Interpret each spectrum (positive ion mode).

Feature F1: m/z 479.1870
84.045=5(C4H6NO+) 96.045=3 98.060=4(C5H8NO+) 126.055=28(C6H8NO2+) 138.055=100(C7H8NO2+)
144.066=21(C6H10NO3+) 168.065=41(C8H10NO3+) 186.076=39(C8H12NO4+) 204.087=67(C8H14NO5+) 276.108=4
Annotation: Likely (NAG)(NAM)-None, CC(=O)NC1C(OC2C(CO)OC(O)C(NC(C)=O)C2OC(C)C(=O)O)OC(CO)C(O)C1O or a close isomer (C19H32N2O13, [M+H-H2O]+). Confidence 0.82. Retention 2.5 min.
Possible structures (probability): (NAG)(NAM)-None, CC(=O)NC1C(OC2C(CO)OC(O)C(NC(C)=O)C2OC(C)C(=O)O)OC(CO)C(O)C1O as [M+H-H2O]+ (0.48); (NAG)(anNAM)-None, CC(=O)NC1C(OC2C3COC(O3)C(NC(C)=O)C2OC(C)C(=O)O)OC(CO)C(O)C1O as [M+H]+ (0.07); beta-MurNAc-(1->4)-GlcpNAc, CC(=O)NC1C(O)OC(CO)C(OC2OC(CO)C(O)C(OC(C)C(=O)O)C2NC(C)=O)C1O as [M+H-H2O]+ (0.07); CC(=O)NC1C(OC(=O)C(C)OC2C(O)C(CO)OC(O)C2NC(C)=O)OC(CO)C(O)C1O as [M+H-H2O]+ (0.03); other (0.35)

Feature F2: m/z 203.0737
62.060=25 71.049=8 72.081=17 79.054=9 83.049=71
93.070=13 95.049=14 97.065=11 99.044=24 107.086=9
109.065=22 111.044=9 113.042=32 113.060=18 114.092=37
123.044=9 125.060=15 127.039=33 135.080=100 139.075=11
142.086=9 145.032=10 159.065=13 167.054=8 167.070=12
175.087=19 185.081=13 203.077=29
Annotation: Small ions: 127.039 C6H7O3+, 125.060 C7H9O2+, 113.060 C6H9O2+, 111.044 C6H7O2+, 109.065 C7H9O+, 107.086 C8H11+, 99.044 C5H7O2+, 97.065 C6H9O+, 95.049 C6H7O+, 93.070 C7H9+, 83.049 C5H7O+, 79.054 C6H7+, 71.049 C4H7O+. Retention 2.7 min.

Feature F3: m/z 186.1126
60.045=8(C2H6NO+ (C7H10O2 lost)) 81.070=8(C6H9+ (C3H7NO3 lost)) 85.065=13(C5H9O+ (C4H7NO2 lost)) 86.068=9 95.086=10(C7H11+ (C2H5NO3 lost))
97.029=9(C5H5O2+ (C4H11NO lost)) 97.065=7(C6H9O+ (C3H7NO2 lost)) 98.068=7 105.070=13(C8H9+ (CH7NO3 lost)) 108.089=11
109.065=10(C7H9O+ (C2H7NO2 lost)) 110.068=11 116.107=6(C6H14NO+ (C3H2O2 lost)) 123.081=61(C8H11O+ (CH5NO2 lost)) 123.117=26
125.060=8(C7H9O2+ (C2H7NO lost)) 126.091=10(C7H12NO+ (C2H4O2 lost)) 127.076=7(C7H11O2+ (C2H5NO lost)) 128.107=14(C7H14NO+ (C2H2O2 lost)) 140.070=11
140.106=7(C8H14NO+ (CH2O2 lost)) 150.100=7 151.075=100(C9H11O2+ (H2O + NH3 lost)) 168.063=9 168.100=42
168.138=17 169.086=7(C9H13O3+ (NH3 lost)) 186.112=43(precursor)
Annotation: Likely formula C9H15NO3 ([M+H]+, ion C9H16NO3+). Confidence 0.82. Retention 3.0 min.

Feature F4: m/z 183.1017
56.942=6 72.937=18 81.070=9(C6H9+ (C4H6O3 lost)) 90.948=14 93.070=11(C7H9+ (C3H6O3 lost))
95.049=8(C6H7O+ (C4H8O2 lost)) 95.086=34(C7H11+ (C3H4O3 lost)) 97.065=9(C6H9O+ (C4H6O2 lost)) 97.969=7 99.044=9(C5H7O2+ (C5H8O lost))
109.065=9(C7H9O+ (C3H6O2 lost)) 109.101=21(C8H13+ (C2H2O3 lost)) 113.060=6(C6H9O2+ (C4H6O lost)) 113.964=100 118.967=6
119.086=14(C9H11+ (CH2O2 + H2O lost)) 123.080=58(C8H11O+ (C2H4O2 lost)) 124.076=18 125.060=25(C7H9O2+ (C3H6O lost)) 131.974=42
137.096=39(C9H13O+ (CH2O2 lost)) 141.959=28 147.080=16(C10H11O+ (2 H2O lost)) 155.107=11(C9H15O2+ (CO lost)) 159.969=38
165.091=39(C10H13O2+ (H2O lost)) 166.086=7 183.101=16(precursor)
Annotation: Likely formula C10H14O3 ([M+H]+, ion C10H15O3+). Confidence 0.77. Retention 3.1 min.

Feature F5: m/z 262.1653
97.065=26(C6H9O+ (C6H15NO4 lost)) 99.044=84(C5H7O2+ (C7H17NO3 lost)) 101.060=73(C5H9O2+ (C7H15NO3 lost)) 109.065=26(C7H9O+ (C5H15NO4 lost)) 111.044=39(C6H7O2+ (C6H17NO3 lost))
113.060=32(C6H9O2+ (C6H15NO3 lost)) 121.089=18 121.101=28(C9H13+ (C3H11NO5 lost)) 123.081=25(C8H11O+ (C4H13NO4 lost)) 125.060=20(C7H9O2+ (C5H15NO3 lost))
129.054=17(C6H9O3+ (C6H15NO2 lost)) 139.075=19(C8H11O2+ (C4H13NO3 lost)) 149.096=37(C10H13O+ (C2H11NO4 lost)) 151.075=19(C9H11O2+ (C3H13NO3 lost)) 158.118=27(C8H16NO2+ (C4H8O3 lost))
163.112=21(C11H15O+ (CH9NO4 lost)) 167.070=28(C9H11O3+ (C3H13NO2 lost)) 167.106=27(C10H15O2+ (C2H9NO3 lost)) 169.086=56(C9H13O3+ (C3H11NO2 lost)) 181.086=42(C10H13O3+ (C2H11NO2 lost))
185.081=21(C9H13O4+ (C3H11NO lost)) 191.107=44(C12H15O2+ (H9NO3 lost)) 199.096=23(C10H15O4+ (C2H9NO lost)) 209.081=59 209.117=100(C12H17O3+ (2 H2O + NH3 lost))
227.092=73 227.128=65(C12H19O4+ (H2O + NH3 lost)) 245.102=54
Annotation: Tentative composition C12H24NO5+. Confidence 0.82. Retention 3.2 min.

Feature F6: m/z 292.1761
93.070=29(C7H9+ (C6H17NO6 lost)) 95.086=48(C7H11+ (C6H15NO6 lost)) 97.065=73(C6H9O+ (C7H17NO5 lost)) 99.044=71(C5H7O2+ (C8H19NO4 lost)) 101.060=54(C5H9O2+ (C8H17NO4 lost))
103.039=24(C4H7O3+ (C9H19NO3 lost)) 109.065=29(C7H9O+ (C6H17NO5 lost)) 111.044=19(C6H7O2+ (C7H19NO4 lost)) 111.081=61(C7H11O+ (C6H15NO5 lost)) 113.060=60(C6H9O2+ (C7H17NO4 lost))
115.076=28(C6H11O2+ (C7H15NO4 lost)) 117.055=36(C5H9O3+ (C8H17NO3 lost)) 123.081=31(C8H11O+ (C5H15NO5 lost)) 127.075=18(C7H11O2+ (C6H15NO4 lost)) 131.070=18(C6H11O3+ (C7H15NO3 lost))
139.075=21(C8H11O2+ (C5H15NO4 lost)) 151.112=29(C10H15O+ (C3H11NO5 lost)) 153.091=32(C9H13O2+ (C4H13NO4 lost)) 157.086=30(C8H13O3+ (C5H13NO3 lost)) 169.086=62
175.112=22(C12H15O+ (CH11NO5 lost)) 193.122=76(C12H17O2+ (CH9NO4 lost)) 211.133=79(C12H19O3+ (CH7NO3 lost)) 221.117=33(C13H17O3+ (H9NO3 lost)) 229.144=20(C12H21O4+ (CH5NO2 lost))
239.128=100(C13H19O4+ (2 H2O + NH3 lost)) 257.103=20 257.138=73(C13H21O5+ (H2O + NH3 lost))
Annotation: Likely formula C13H22O6 ([M+NH4]+, ion C13H26NO6+). Confidence 0.85. Retention 3.2 min.

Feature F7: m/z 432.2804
87.044=5(C4H7O2+) 89.060=100(C4H9O2+ from *CCOCCO) 133.086=63(C6H13O3+ from *CCOCCOCCO) 177.112=20(C8H17O4+ from *CCOCCOCCOCCO) 221.138=4(C10H21O5+ from *CCOCCOCCOCCOCCO)
371.227=2 415.253=25(C18H39O10+ (NH3 lost))
Annotation: Likely Nonaethylene glycol, OCCOCCOCCOCCOCCOCCOCCOCCOCCO (C18H38O10, [M+NH4]+). Likely class: Organooxygen compounds. Confidence 0.88. Retention 3.3 min.
Possible structures for C18H38O10 [M+NH4]+ (probability): Nonaethylene glycol, OCCOCCOCCOCCOCCOCCOCCOCCOCCO (0.88); other (0.12)

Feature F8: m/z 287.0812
79.054=2 81.070=8(C6H9+) 97.005=13(CH6O3P+ (C8H15O3P lost)) 97.065=2 99.081=9(C6H11O+ (C3H10O5P2 lost))
101.060=3 103.039=2 109.065=3 111.021=5(C2H8O3P+ (C7H13O3P lost)) 121.101=2
125.060=4(C7H9O2+ (C2H12O4P2 lost)) 127.075=5(C7H11O2+ (C2H10O4P2 lost)) 135.021=4(C4H8O3P+ (C5H13O3P lost)) 139.111=3 177.067=100(C7H14O3P+ from *CC1(CC)COP(C)(=O)OC1)
209.117=3 251.128=3 287.081=42(precursor)
Annotation: Likely CCC1(COP(C)(=O)OC)COP(C)(=O)OC1 (C9H20O6P2, [M+H]+). Confidence 0.75. Retention 3.3 min.
Possible structures for C9H20O6P2 [M+H]+ (probability): CCC1(COP(C)(=O)OC)COP(C)(=O)OC1 (0.75); other (0.25)

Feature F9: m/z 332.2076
74.096=42 81.070=8(C6H9+) 83.049=10(C5H7O+) 97.065=11(C6H9O+) 101.060=12(C5H9O2+)
109.065=8(C7H9O+) 111.044=10(C6H7O2+) 113.060=13(C6H9O2+) 118.086=42 123.081=9(C8H11O+)
123.117=16(C9H15+) 127.075=22(C7H11O2+) 137.096=11(C9H13O+ (C7H17NO5 lost)) 139.112=10(C9H15O+ (C7H15NO5 lost)) 144.102=13
149.096=18(C10H13O+ (C6H17NO5 lost)) 165.091=12(C10H13O2+ (C6H17NO4 lost)) 167.107=19(C10H15O2+ (C6H15NO4 lost)) 169.086=27(C9H13O3+ (C7H17NO3 lost)) 183.101=11(C10H15O3+ (C6H15NO3 lost))
185.117=26(C10H17O3+ (C6H13NO3 lost)) 200.164=17(C11H22NO2+ (C5H8O4 lost)) 251.128=15(C14H19O4+ (C2H11NO2 lost)) 269.139=11(C14H21O5+ (C2H9NO lost)) 279.123=9
287.149=19(C14H23O6+ (C2H7N lost)) 297.134=12 332.207=100(precursor)
Annotation: Composition C16H30NO6+; not identified further. This scan alone may not settle the call. Confidence 0.95. Retention 3.3 min.

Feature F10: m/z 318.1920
74.096=18 97.065=8(C6H9O+) 97.101=100(C7H13+) 101.060=10(C5H9O2+) 103.039=32(C4H7O3+)
115.076=12(C6H11O2+) 121.101=28(C9H13+ (C6H15NO6 lost)) 123.081=16(C8H11O+ (C7H17NO5 lost)) 125.060=24(C7H9O2+ (C8H19NO4 lost)) 127.075=9(C7H11O2+ (C8H17NO4 lost))
135.117=10(C10H15+ (C5H13NO6 lost)) 141.091=13(C8H13O2+ (C7H15NO4 lost)) 163.112=8(C11H15O+ (C4H13NO5 lost)) 165.091=11(C10H13O2+ (C5H15NO4 lost)) 169.086=9(C9H13O3+ (C6H15NO3 lost))
181.122=23(C11H17O2+ (C4H11NO4 lost)) 183.101=28(C10H15O3+ (C5H13NO3 lost)) 195.101=14 199.133=9(C11H19O3+ (C4H9NO3 lost)) 237.112=8(C13H17O4+ (C2H11NO2 lost))
255.122=15(C13H19O5+ (C2H9NO lost)) 265.108=13 265.144=16(C15H21O4+ (2 H2O + NH3 lost)) 283.118=29 283.155=14(C15H23O5+ (H2O + NH3 lost))
301.129=15 301.165=14(C15H25O6+ (NH3 lost)) 318.192=9(precursor)
Annotation: Likely formula C15H24O6 ([M+NH4]+, ion C15H28NO6+). Confidence 0.89. Retention 3.3 min.

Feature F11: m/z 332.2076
74.096=100 97.065=7(C6H9O+) 99.044=6(C5H7O2+) 101.060=11(C5H9O2+) 109.065=9(C7H9O+)
111.044=12(C6H7O2+) 113.060=5(C6H9O2+) 123.080=7(C8H11O+) 125.060=5(C7H9O2+) 137.096=5(C9H13O+ (C7H17NO5 lost))
139.075=5(C8H11O2+ (C8H19NO4 lost)) 141.091=5(C8H13O2+ (C8H17NO4 lost)) 144.102=6 149.097=6(C10H13O+ (C6H17NO5 lost)) 151.075=6(C9H11O2+ (C7H19NO4 lost))
153.054=11(C8H9O3+ (C8H21NO3 lost)) 165.091=5(C10H13O2+ (C6H17NO4 lost)) 169.086=23(C9H13O3+ (C7H17NO3 lost)) 191.107=12 209.117=5
233.117=9(C14H17O3+ (C2H13NO3 lost)) 251.128=8(C14H19O4+ (C2H11NO2 lost)) 261.112=8 269.138=11(C14H21O5+ (C2H9NO lost)) 279.123=18
297.134=15 315.144=12 332.208=14(precursor)
Annotation: Tentative composition C16H30NO6+. This scan alone may not settle the call. Confidence 0.84. Retention 3.4 min.

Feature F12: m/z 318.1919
74.096=100 95.049=9(C6H7O+) 97.065=15(C6H9O+) 97.101=10(C7H13+) 99.044=16(C5H7O2+)
109.065=13(C7H9O+) 115.076=20(C6H11O2+) 123.080=11(C8H11O+ (C7H17NO5 lost)) 125.060=10(C7H9O2+ (C8H19NO4 lost)) 127.076=9(C7H11O2+ (C8H17NO4 lost))
153.091=14(C9H13O2+ (C6H15NO4 lost)) 177.091=10 183.102=10(C10H15O3+ (C5H13NO3 lost)) 195.101=15 199.133=9(C11H19O3+ (C4H9NO3 lost))
207.101=10(C12H15O3+ (C3H13NO3 lost)) 219.102=9(C13H15O3+ (C2H13NO3 lost)) 223.133=12(C13H19O3+ (C2H9NO3 lost)) 237.113=16(C13H17O4+ (C2H11NO2 lost)) 247.097=9
247.133=13(C15H19O3+ (H9NO3 lost)) 255.123=14(C13H19O5+ (C2H9NO lost)) 265.108=23 265.144=36(C15H21O4+ (2 H2O + NH3 lost)) 283.118=29
283.154=16(C15H23O5+ (H2O + NH3 lost)) 301.128=17 318.192=10(precursor)
Annotation: Composition C15H28NO6+; not identified further. This scan alone may not settle the call. Confidence 0.97. Retention 3.5 min.

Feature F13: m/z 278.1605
55.054=6(C4H7+) 57.034=6(C3H5O+) 59.049=5(C3H7O+) 69.070=9(C5H9+) 79.054=3
85.028=3 95.086=3 97.065=86(C6H9O+ (C6H15NO5 lost)) 99.044=4 101.060=16(C5H9O2+ (C7H15NO4 lost))
109.065=6(C7H9O+ (C5H15NO5 lost)) 111.044=4 113.060=3 115.076=100(C6H11O2+ (C6H13NO4 lost)) 123.081=7(C8H11O+ (C4H13NO5 lost))
125.060=40(C7H9O2+ (C5H15NO4 lost)) 137.096=2 143.070=17(C7H11O3+ (C5H13NO3 lost)) 145.049=2 165.091=5(C10H13O2+ (C2H11NO4 lost))
169.086=9(C9H13O3+ (C3H11NO3 lost)) 181.122=6(C11H17O2+ (CH7NO4 lost)) 183.101=3 187.096=4(C9H15O4+ (C3H9NO2 lost)) 215.128=11(C11H19O4+ (CH5NO2 lost))
232.134=9 243.123=3 260.128=28
Annotation: Likely formula C12H20O6 ([M+NH4]+, ion C12H24NO6+). Confidence 0.90. Retention 3.8 min.

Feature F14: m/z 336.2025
59.049=17(C3H7O+) 74.097=11 81.070=10(C6H9+) 83.049=12(C5H7O+) 95.049=13(C6H7O+)
95.086=24(C7H11+) 97.065=100(C6H9O+) 99.044=29(C5H7O2+) 101.060=71(C5H9O2+) 109.065=34(C7H9O+)
109.101=15(C8H13+) 111.044=17(C6H7O2+) 111.081=12(C7H11O+) 113.060=16(C6H9O2+) 115.076=59(C6H11O2+)
117.055=9(C5H9O3+) 123.081=47(C8H11O+) 125.060=30(C7H9O2+) 125.096=14(C8H13O+) 127.075=17(C7H11O2+)
137.096=12(C9H13O+ (C6H17NO6 lost)) 141.091=9(C8H13O2+ (C7H17NO5 lost)) 143.070=9(C7H11O3+ (C8H19NO4 lost)) 157.086=9(C8H13O3+ (C7H17NO4 lost)) 169.086=34(C9H13O3+ (C6H17NO4 lost))
195.138=14(C12H19O2+ (C3H11NO5 lost)) 223.133=11(C13H19O3+ (C2H11NO4 lost)) 301.164=10(C15H25O6+ (H2O + NH3 lost))
Annotation: Likely formula C15H26O7 ([M+NH4]+, ion C15H30NO7+). Confidence 0.86. Retention 3.8 min.

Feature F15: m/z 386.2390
59.049=21(C3H7O+) 73.028=12(C3H5O2+) 73.065=4(C4H9O+) 74.096=7 80.055=18
87.044=31(C4H7O2+) 89.060=100(C4H9O2+) 102.068=14 103.039=78(C4H7O3+) 103.076=18(C5H11O2+)
113.060=4(C6H9O2+) 117.091=4 124.081=12 130.159=18 131.070=8(C6H11O3+)
133.086=65(C6H13O3+) 146.094=4 147.065=7(C6H11O4+) 147.102=3 155.099=10
164.104=4 175.096=4 177.112=36(C8H17O4+) 191.091=3 199.125=13
221.139=20(C10H21O5+ (C6H15NO4 lost)) 243.152=8 265.165=4(C12H25O6+ (C4H11NO3 lost))
Annotation: Likely formula C16H32O9 ([M+NH4]+, ion C16H36NO9+). Confidence 0.80. Retention 3.9 min.
Possible structures for C16H32O9 [M+NH4]+ (probability): CCOC(=O)COCCOCCOCCOCCOCCOCCO (0.10); other (0.90)

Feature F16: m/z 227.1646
71.049=35(C4H7O+ (C9H16O2 lost)) 81.070=14(C6H9+ (C7H14O3 lost)) 93.070=20(C7H9+ (C6H14O3 lost)) 95.086=20(C7H11+ (C6H12O3 lost)) 97.065=22(C6H9O+ (C7H14O2 lost))
99.044=30(C5H7O2+ (C8H16O lost)) 99.081=26(C6H11O+ (C7H12O2 lost)) 100.112=21 107.086=27(C8H11+ (C5H12O3 lost)) 109.065=18(C7H9O+ (C6H14O2 lost))
109.101=100(C8H13+ (C5H10O3 lost)) 121.101=29(C9H13+ (C4H10O3 lost)) 123.081=71(C8H11O+ (C5H12O2 lost)) 125.096=39(C8H13O+ (C5H10O2 lost)) 127.075=21(C7H11O2+ (C6H12O lost))
127.112=47(C8H15O+ (C5H8O2 lost)) 133.101=17(C10H13+ (C3H10O3 lost)) 149.096=20(C10H13O+ (C3H10O2 lost)) 149.132=17(C11H17+ (C2H6O3 lost)) 151.112=65(C10H15O+ (C3H8O2 lost))
163.112=17(C11H15O+ (C2H8O2 lost)) 169.086=14(C9H13O3+ (C4H10 lost)) 169.122=20(C10H17O2+ (C3H6O lost)) 173.132=16(C13H17+ (3 H2O lost)) 191.106=18
191.143=27(C13H19O+ (2 H2O lost)) 209.115=16 209.153=61(C13H21O2+ (H2O lost))
Annotation: Likely formula C13H22O3 ([M+H]+, ion C13H23O3+). Confidence 0.87. Retention 3.9 min.
Possible structures for C13H22O3 [M+H]+ (probability): 6,6-dimethyl-2,5,10-undecanetrione, CC(=O)CCCC(C)(C)C(=O)CCC(C)=O (0.19); other (0.81)

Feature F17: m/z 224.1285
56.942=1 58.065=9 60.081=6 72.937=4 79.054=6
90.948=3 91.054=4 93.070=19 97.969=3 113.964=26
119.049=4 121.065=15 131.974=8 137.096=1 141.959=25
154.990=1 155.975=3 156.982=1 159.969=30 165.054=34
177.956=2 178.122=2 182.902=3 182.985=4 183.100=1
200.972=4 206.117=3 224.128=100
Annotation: Composition C12H18NO3+; not identified further. Retention 4.2 min.

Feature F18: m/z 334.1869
59.049=16(C3H7O+) 69.033=31(C4H5O+) 69.070=22(C5H9+) 71.049=21(C4H7O+) 81.070=22(C6H9+)
85.029=32(C4H5O2+) 85.065=22(C5H9O+) 95.086=21(C7H11+) 97.065=100(C6H9O+) 99.044=16(C5H7O2+)
99.081=17(C6H11O+) 101.060=39(C5H9O2+) 109.065=83(C7H9O+) 111.044=48(C6H7O2+) 111.081=26(C7H11O+)
113.060=48(C6H9O2+) 115.076=62(C6H11O2+) 121.101=22(C9H13+) 123.081=31(C8H11O+) 125.060=28(C7H9O2+)
127.075=21(C7H11O2+) 137.096=15(C9H13O+ (C6H15NO6 lost)) 139.112=28(C9H15O+ (C6H13NO6 lost)) 141.091=16(C8H13O2+ (C7H15NO5 lost)) 167.107=25(C10H15O2+ (C5H13NO5 lost))
169.086=51(C9H13O3+ (C6H15NO4 lost)) 227.128=44(C12H19O4+ (C3H9NO3 lost)) 235.170=22
Annotation: Likely formula C15H24O7 ([M+NH4]+, ion C15H28NO7+). Confidence 0.89. Retention 4.6 min.

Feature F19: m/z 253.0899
85.065=12(C5H9O+ (C8H8O2S lost)) 95.086=11(C7H11+ (C6H6O3S lost)) 97.065=8(C6H9O+ (C7H8O2S lost)) 99.044=8(C5H7O2+ (C8H10OS lost)) 107.086=13(C8H11+ (C5H6O3S lost))
109.101=11(C8H13+ (C5H4O3S lost)) 111.081=9(C7H11O+ (C6H6O2S lost)) 113.060=10(C6H9O2+ (C7H8OS lost)) 119.086=7(C9H11+ (C4H6O3S lost)) 121.101=12(C9H13+ (C4H4O3S lost))
123.081=15(C8H11O+ (C5H6O2S lost)) 125.096=17(C8H13O+ (C5H4O2S lost)) 147.117=8(C11H15+ (C2H2O3S lost)) 149.096=8(C10H13O+ (C3H4O2S lost)) 163.058=26(C10H11S+ (C3H6O3 lost))
175.112=9(C12H15O+ (CH2O2S lost)) 179.016=40(C9H7O2S+ (C4H10O lost)) 189.073=7(C12H13S+ (CH2O2 + H2O lost)) 189.127=8(C13H17O+ (O2S lost)) 191.089=7(C12H15S+ (CH2O3 lost))
193.032=9(C10H9O2S+ (C3H8O lost)) 193.122=14(C12H17O2+ (COS lost)) 195.101=21(C11H15O3+ (C2H2S lost)) 217.068=100(C13H13OS+ (2 H2O lost)) 235.079=22(C13H15O2S+ (H2O lost))
235.133=16 235.169=10 253.089=58(precursor)
Annotation: Likely formula C13H16O3S ([M+H]+, ion C13H17O3S+). Confidence 0.79. Retention 4.6 min.

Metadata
Species named by the depositors: Cyanobacteria
MS platform: Q Exactive
Preparation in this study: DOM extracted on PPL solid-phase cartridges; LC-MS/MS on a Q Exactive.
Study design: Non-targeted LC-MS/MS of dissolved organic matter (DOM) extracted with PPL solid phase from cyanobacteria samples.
Material: dissolved organic matter PPL extract
Extract: PPL solid phase extraction
Title: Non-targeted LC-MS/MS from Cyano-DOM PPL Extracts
